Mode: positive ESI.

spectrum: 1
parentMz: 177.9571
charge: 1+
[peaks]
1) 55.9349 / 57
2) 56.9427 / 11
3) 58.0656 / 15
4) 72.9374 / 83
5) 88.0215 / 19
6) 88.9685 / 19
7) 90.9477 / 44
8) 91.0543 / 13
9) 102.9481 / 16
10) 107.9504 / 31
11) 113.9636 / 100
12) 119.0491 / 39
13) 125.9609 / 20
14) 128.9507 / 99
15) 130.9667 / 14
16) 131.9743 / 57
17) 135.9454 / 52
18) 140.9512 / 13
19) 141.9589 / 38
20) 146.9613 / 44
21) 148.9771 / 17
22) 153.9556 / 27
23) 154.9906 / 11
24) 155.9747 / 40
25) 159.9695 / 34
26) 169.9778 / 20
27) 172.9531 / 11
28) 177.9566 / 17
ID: Reads as inorganic or metal-containing ion. Estimated probability 0.80. RT = 0.2 min

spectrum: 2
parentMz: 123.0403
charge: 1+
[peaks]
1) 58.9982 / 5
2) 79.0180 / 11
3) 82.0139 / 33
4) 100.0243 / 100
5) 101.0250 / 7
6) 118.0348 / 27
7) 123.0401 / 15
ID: Probably not a sample metabolite as such: magnesium adduct ion, MgC4H7N2O+. Estimated probability 0.87. RT = 0.2 min

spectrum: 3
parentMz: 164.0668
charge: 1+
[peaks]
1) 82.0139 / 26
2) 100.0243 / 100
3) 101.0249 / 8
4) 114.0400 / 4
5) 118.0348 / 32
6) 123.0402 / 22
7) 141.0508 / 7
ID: Probably not a sample metabolite as such: magnesium adduct ion, MgC6H10N3O+. Estimated probability 0.56. RT = 0.2 min

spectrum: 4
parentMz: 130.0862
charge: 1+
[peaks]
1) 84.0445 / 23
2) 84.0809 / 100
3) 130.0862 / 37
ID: [M+H]+ of C6H11NO2; best candidate, uncertain: Pipecolic acid, O=C(O)C1CCCCN1. Likely class: Carboxylic acids and derivatives. Estimated probability 0.70. RT = 0.2 min.
Peak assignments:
- 130.0862 C6H12NO2+ (precursor)
- 84.0809 C5H10N+ (loss of CH2O2)
- 84.0445 C4H6NO+ (loss of C2H6O)
Ranked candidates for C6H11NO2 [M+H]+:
- 0.70 Pipecolic acid, O=C(O)C1CCCCN1
- 0.30 other

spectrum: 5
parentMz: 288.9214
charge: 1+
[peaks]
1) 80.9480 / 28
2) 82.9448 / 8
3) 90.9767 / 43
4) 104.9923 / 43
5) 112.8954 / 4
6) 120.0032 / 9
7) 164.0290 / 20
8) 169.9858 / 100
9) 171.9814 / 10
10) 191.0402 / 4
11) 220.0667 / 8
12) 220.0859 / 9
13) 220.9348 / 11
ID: Reads as inorganic or metal-containing ion. A better scan would help confirm this. Estimated probability 0.78. RT = 0.2 min

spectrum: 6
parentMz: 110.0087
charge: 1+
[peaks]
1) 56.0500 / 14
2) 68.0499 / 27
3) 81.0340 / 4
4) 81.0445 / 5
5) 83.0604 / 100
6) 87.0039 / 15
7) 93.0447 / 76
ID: Probably not a sample metabolite as such: magnesium adduct ion, MgC3H4NO2+. A better scan would help confirm this. Estimated probability 0.78. RT = 0.2 min

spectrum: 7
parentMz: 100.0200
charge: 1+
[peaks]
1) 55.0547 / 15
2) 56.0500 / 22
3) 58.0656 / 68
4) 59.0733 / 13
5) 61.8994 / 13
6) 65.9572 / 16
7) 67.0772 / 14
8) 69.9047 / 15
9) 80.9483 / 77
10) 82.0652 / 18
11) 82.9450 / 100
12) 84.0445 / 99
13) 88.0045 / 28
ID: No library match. Formula: undetermined. RT = 0.2 min

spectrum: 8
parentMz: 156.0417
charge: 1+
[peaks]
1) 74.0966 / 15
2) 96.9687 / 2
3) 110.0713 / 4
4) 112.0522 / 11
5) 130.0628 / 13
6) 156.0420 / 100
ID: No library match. Formula: undetermined. Losses from the precursor: CO2 to 112.0522, C3H9N to 96.9687. RT = 0.2 min

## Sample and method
Source: Mus musculus
MS platform: Q Exactive
Treatment: sleep deprivation
Method: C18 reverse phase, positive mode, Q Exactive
Strain: C57BL/6N
Material: serum
Extract: methanol-water (4:1)
Project: ONR Primary - plasma
